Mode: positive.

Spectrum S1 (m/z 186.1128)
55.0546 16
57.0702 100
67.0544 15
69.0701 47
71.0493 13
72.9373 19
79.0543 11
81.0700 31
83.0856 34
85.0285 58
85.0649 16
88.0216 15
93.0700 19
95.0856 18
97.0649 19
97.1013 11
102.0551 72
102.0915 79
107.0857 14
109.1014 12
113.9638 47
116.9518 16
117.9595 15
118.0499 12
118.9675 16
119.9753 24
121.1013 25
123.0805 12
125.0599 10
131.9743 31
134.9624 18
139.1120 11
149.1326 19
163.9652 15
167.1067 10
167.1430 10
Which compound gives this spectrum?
C9H16NO3+; most likely C9H15NO3 as [M+H]+. No structure assigned. Confidence 0.88. Retention time: 8 s.
Annotated peaks: 55.0546 C4H7+; 57.0702 C4H9+; 67.0544 C5H7+; 69.0701 C5H9+; 71.0493 C4H7O+; 79.0543 C6H7+; 81.0700 C6H9+; 83.0856 C6H11+; 85.0285 C4H5O2+; 85.0649 C5H9O+; 93.0700 C7H9+ (loss of C2H7NO3); 95.0856 C7H11+ (loss of C2H5NO3); 97.0649 C6H9O+ (loss of C3H7NO2); 97.1013 C7H13+ (loss of C2H3NO3); 102.0551 C4H8NO2+ (loss of C5H8O); 102.0915 C5H12NO+ (loss of C4H4O2); 107.0857 C8H11+ (loss of CH5NO3); 109.1014 C8H13+ (loss of CH3NO3); 118.0499 C4H8NO3+ (loss of C5H8); 123.0805 C8H11O+ (loss of CH5NO2); 125.0599 C7H9O2+ (loss of C2H7NO)
Structure candidates for C9H15NO3 [M+H]+, most likely first: 2-methyl-N-(3-oxobutanoyl)butanamide, CCC(C)C(=O)NC(=O)CC(C)=O 4%; N-(3-oxobutanoyl)pentanamide, CCCCC(=O)NC(=O)CC(C)=O 3%; CC(=O)CC(=O)NC(=O)CC(C)C (in silico) 3%; not listed 90%

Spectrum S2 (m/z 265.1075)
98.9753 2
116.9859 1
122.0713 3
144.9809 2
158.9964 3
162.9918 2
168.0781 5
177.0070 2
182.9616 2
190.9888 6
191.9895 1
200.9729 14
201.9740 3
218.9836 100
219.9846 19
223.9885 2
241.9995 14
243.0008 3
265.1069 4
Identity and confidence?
Ion formula C14H17O5+; adduct and structure open. This scan alone may not settle the call. Much of the strong signal is not assigned to this ion. Retention time: 14 s.

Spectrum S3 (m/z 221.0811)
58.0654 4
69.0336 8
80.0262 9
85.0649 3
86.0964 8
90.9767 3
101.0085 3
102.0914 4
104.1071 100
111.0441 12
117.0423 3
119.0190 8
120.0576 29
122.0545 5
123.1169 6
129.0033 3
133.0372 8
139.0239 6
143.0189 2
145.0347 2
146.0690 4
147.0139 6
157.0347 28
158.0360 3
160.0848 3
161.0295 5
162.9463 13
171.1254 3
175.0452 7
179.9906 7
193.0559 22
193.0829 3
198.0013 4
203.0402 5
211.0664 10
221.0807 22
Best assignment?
Ion formula C12H13O4+; adduct and structure open. This scan alone may not settle the call. Retention time: 14 s.

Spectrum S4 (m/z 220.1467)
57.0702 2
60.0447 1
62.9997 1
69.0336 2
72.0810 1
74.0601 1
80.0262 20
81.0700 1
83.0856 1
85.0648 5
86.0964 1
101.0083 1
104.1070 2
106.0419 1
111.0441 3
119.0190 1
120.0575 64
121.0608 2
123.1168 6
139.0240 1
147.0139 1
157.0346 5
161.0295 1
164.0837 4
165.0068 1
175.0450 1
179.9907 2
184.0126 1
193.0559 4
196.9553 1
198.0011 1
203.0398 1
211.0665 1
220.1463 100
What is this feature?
C11H23ClNO+; most likely C11H22ClNO as [M+H]+. No structure assigned. Confidence 0.73. Retention time: 17 s.
Annotated peaks: 80.0262 C2H7ClN+; 85.0648 C5H9O+; 120.0575 C5H11ClN+; 123.1168 C9H15+ (loss of C2H8ClNO); 164.0837 C7H15ClNO+ (loss of C4H8); 220.1463 C11H23ClNO+ (precursor)
Structure candidates for C11H22ClNO [M+H]+, most likely first: CC1(C)CC(O)CC(C)(C)N1CCCl (in silico) 16%; not listed 84%

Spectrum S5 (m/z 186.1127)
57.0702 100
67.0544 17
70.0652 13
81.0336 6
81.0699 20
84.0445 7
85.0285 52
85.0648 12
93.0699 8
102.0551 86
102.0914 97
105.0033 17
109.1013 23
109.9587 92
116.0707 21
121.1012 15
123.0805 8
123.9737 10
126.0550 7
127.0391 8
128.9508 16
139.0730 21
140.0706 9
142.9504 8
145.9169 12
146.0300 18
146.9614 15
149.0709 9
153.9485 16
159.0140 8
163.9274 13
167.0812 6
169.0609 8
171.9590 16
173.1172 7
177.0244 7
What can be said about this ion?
Ion formula probably C9H16NO3+. Confidence 0.56. Retention time: 20 s.
Annotated peaks: 57.0702 C4H9+; 67.0544 C5H7+; 70.0652 C4H8N+; 81.0336 C5H5O+; 81.0699 C6H9+; 84.0445 C4H6NO+; 85.0285 C4H5O2+; 85.0648 C5H9O+; 93.0699 C7H9+ (loss of C2H7NO3); 102.0551 C4H8NO2+ (loss of C5H8O); 102.0914 C5H12NO+ (loss of C4H4O2); 109.1013 C8H13+ (loss of CH3NO3); 116.0707 C5H10NO2+ (loss of C4H6O); 123.0805 C8H11O+ (loss of CH5NO2); 126.0550 C6H8NO2+ (loss of C3H8O); 127.0391 C6H7O3+ (loss of C3H9N); 140.0706 C7H10NO2+ (loss of C2H6O)

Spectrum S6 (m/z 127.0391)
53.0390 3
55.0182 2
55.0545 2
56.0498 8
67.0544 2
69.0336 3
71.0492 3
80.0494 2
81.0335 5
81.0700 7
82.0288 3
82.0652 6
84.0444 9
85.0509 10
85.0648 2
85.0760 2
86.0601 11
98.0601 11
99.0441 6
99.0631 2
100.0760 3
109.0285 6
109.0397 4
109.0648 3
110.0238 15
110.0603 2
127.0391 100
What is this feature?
Ion formula probably C6H7O3+. Retention time: 23 s.

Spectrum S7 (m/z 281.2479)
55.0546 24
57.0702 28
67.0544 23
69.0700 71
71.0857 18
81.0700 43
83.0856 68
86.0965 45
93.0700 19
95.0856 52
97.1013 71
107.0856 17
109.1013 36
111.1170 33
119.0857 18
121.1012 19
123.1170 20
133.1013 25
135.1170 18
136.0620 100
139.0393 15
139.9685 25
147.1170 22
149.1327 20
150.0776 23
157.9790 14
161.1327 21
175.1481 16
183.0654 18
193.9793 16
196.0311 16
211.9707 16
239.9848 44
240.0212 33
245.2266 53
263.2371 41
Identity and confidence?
Mass differences fit H2O to 263.2371, 2 H2O to 245.2266. Fragments with one fitting formula: 149.1327 C11H17+, 135.1170 C10H15+, 123.1170 C9H15+, 111.1170 C8H15+, 109.1013 C8H13+, 107.0856 C8H11+, 97.1013 C7H13+, 95.0856 C7H11+, 93.0700 C7H9+, 83.0856 C6H11+, 81.0700 C6H9+, 71.0857 C5H11+, 69.0700 C5H9+, 67.0544 C5H7+, 57.0702 C4H9+, 55.0546 C4H7+. No formula scored well. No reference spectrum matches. Retention time: 24 s.

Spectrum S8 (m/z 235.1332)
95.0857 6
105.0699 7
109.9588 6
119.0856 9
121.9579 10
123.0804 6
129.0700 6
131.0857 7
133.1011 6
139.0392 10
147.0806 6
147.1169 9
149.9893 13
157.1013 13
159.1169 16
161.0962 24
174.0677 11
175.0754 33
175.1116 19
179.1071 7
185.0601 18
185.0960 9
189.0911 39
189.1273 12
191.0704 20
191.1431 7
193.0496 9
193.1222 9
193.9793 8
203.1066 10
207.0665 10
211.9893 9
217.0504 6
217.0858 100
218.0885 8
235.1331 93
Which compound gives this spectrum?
Ion formula C14H19O3+; adduct and structure open. Class: Pyrans. Confidence 0.99. Retention time: 26 s.
Annotated peaks: 95.0857 C7H11+; 105.0699 C8H9+; 119.0856 C9H11+; 123.0804 C8H11O+; 129.0700 C10H9+; 131.0857 C10H11+; 133.1011 C10H13+; 139.0392 C7H7O3+ (loss of C7H12); 147.0806 C10H11O+ (loss of C4H8O2); 147.1169 C11H15+ (loss of C3H4O3); 157.1013 C12H13+ (loss of C2H6O3); 159.1169 C12H15+ (loss of C2H4O3); 161.0962 C11H13O+ (loss of C3H6O2); 174.0677 C11H10O2+•; 175.0754 C11H11O2+ (loss of C3H8O); 175.1116 C12H15O+ (loss of C2H4O2); 179.1071 C11H15O2+ (loss of C3H4O); 185.0960 C13H13O+ (loss of CH6O2); 189.0911 C12H13O2+ (loss of C2H6O); 189.1273 C13H17O+ (loss of CH2O2); 191.0704 C11H11O3+ (loss of C3H8); 191.1431 C13H19O+ (loss of CO2); 193.1222 C12H17O2+ (loss of C2H2O); 203.1066 C13H15O2+ (loss of CH4O); 235.1331 C14H19O3+ (precursor)
Structure candidates for C14H18O3 [M+H]+, most likely first: Phomenin B, CC=C(C)C=C(C)c1cc(OC)c(C)c(=O)o1 10%; CC=C(C)C=C(C)c1oc(=O)cc(OC)c1C 7%; not listed 83%

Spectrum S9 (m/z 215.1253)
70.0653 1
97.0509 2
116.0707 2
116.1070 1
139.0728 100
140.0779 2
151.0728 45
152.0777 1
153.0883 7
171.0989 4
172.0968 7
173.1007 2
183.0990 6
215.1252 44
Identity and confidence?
Tentatively 2-N,4-N-bis(methoxymethyl)-1,3,5-triazine-2,4,6-triamine, COCNc1nc(N)nc(NCOC)n1 (C7H14N6O2, [M+H]+). Class: Triazines. Confidence 0.67. Retention time: 26 s.
Annotated peaks: 183.0990 C6H11N6O+ (loss of CH4O); 215.1252 C7H15N6O2+ (precursor)
Structure candidates for C7H14N6O2 [M+H]+, most likely first: 2-N,4-N-bis(methoxymethyl)-1,3,5-triazine-2,4,6-triamine, COCNc1nc(N)nc(NCOC)n1 67%; 2-N,2-N-bis(methoxymethyl)-1,3,5-triazine-2,4,6-triamine, COCN(COC)c1nc(N)nc(N)n1 10%; not listed 23%

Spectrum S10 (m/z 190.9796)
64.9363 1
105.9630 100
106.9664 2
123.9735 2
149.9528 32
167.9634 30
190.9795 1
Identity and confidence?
Likely inorganic or metal-containing ion. Confidence 0.80. Retention time: 28 s.

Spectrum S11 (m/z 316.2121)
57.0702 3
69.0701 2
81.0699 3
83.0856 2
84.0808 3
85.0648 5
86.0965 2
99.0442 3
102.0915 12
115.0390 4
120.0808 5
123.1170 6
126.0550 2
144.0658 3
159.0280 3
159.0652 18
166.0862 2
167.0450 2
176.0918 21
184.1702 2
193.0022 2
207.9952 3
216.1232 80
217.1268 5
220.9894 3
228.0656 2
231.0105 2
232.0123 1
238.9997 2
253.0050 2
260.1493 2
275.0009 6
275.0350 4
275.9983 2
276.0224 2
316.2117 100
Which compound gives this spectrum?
Tentatively COC(=O)CCC(=O)OCCN1C(C)(C)CC(O)CC1(C)C (C16H29NO5, [M+H]+). Confidence 0.63. Retention time: 29 s.
Annotated peaks: 81.0699 C6H9+; 85.0648 C5H9O+; 102.0915 C5H12NO+; 115.0390 C5H7O3+; 120.0808 C8H10N+; 123.1170 C9H15+; 159.0280 C6H7O5+; 159.0652 C7H11O4+; 176.0918 C7H14NO4+; 216.1232 C10H18NO4+; 316.2117 C16H30NO5+ (precursor)
Structure candidates for C16H29NO5 [M+H]+, most likely first: COC(=O)CCC(=O)OCCN1C(C)(C)CC(O)CC1(C)C 63%; C=C(CC(=O)OC)OOCCN1C(C)(C)CC(O)CC1(C)C 6%; COC(=O)CCC(=O)OCCN1C(C)(C)CCC(O)C1(C)C 3%; not listed 28%

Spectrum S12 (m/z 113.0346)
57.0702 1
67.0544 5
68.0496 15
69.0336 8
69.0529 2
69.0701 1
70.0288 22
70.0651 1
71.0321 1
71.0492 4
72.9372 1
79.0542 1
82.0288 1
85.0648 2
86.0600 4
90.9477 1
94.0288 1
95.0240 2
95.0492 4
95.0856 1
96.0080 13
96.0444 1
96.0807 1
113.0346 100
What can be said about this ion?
[M+H]+ of C4H4N2O2, probably Uracil, O=c1cc[nH]c(=O)[nH]1. Retention time: 29 s.

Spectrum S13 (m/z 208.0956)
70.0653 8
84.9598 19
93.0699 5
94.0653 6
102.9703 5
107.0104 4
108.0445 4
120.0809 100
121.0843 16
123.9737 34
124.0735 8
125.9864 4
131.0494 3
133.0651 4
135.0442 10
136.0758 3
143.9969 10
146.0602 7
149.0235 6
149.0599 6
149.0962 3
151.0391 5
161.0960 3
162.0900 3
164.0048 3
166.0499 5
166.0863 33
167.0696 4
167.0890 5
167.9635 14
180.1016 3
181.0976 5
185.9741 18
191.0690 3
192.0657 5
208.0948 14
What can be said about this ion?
Fragments with one fitting formula: 120.0809 C8H10N+, 94.0653 C6H8N+, 93.0699 C7H9+, 70.0653 C4H8N+. No formula scored well. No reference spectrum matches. Retention time: 33 s.

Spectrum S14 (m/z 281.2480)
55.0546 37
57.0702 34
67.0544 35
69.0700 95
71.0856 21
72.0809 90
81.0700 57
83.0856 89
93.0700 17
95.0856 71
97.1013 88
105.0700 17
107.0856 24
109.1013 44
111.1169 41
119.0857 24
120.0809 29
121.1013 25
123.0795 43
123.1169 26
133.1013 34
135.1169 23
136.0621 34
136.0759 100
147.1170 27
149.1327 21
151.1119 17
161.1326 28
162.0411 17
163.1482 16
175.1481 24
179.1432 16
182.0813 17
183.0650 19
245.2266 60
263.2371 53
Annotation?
Mass differences fit H2O to 263.2371, 2 H2O to 245.2266. Fragments with one fitting formula: 163.1482 C12H19+, 151.1119 C10H15O+, 149.1327 C11H17+, 135.1169 C10H15+, 123.1169 C9H15+, 111.1169 C8H15+, 109.1013 C8H13+, 107.0856 C8H11+, 97.1013 C7H13+, 95.0856 C7H11+, 93.0700 C7H9+, 83.0856 C6H11+, 81.0700 C6H9+, 72.0809 C4H10N+, 71.0856 C5H11+, 69.0700 C5H9+, 67.0544 C5H7+, 57.0702 C4H9+, 55.0546 C4H7+. No formula scored well. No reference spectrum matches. Retention time: 35 s.

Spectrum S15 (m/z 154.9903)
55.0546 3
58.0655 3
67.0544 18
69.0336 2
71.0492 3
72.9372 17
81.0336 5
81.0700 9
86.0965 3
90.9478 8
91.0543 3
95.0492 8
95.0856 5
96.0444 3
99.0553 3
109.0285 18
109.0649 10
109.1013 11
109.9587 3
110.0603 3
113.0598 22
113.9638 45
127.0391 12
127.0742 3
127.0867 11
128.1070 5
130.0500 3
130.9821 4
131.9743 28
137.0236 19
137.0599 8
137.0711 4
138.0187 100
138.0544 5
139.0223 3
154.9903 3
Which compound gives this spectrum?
Probably not a sample metabolite as such: iron adduct ion, FeC4H7N2O+. Confidence 0.92. Retention time: 35 s.

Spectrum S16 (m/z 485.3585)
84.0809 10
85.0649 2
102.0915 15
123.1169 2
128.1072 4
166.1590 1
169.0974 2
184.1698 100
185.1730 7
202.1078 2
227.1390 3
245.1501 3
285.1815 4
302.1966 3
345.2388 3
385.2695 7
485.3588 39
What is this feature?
Ion formula probably C26H49N2O6+. Confidence 0.50. Retention time: 36 s.
Annotated peaks: 84.0809 C5H10N+; 102.0915 C5H12NO+; 184.1698 C11H22NO+; 385.2695 C20H37N2O5+; 485.3588 C26H49N2O6+ (precursor)
Structure candidates for C26H48N2O6 [M+H]+, most likely first: CC1(C)CC(O)CC(C)(C)N1CCOC(=O)CCC(=O)OCCN1C(C)(C)CC(O)CC1(C)C (in silico) 16%; not listed 84%

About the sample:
Organism or sample type: Alternaria
Acquired on: Q Exactive
Material: fungal culture extract
Extract: ethyl acetate
Method: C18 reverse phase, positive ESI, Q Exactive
Time: 3 weeks
Study: Chemical and Genetic Fungal Diversity
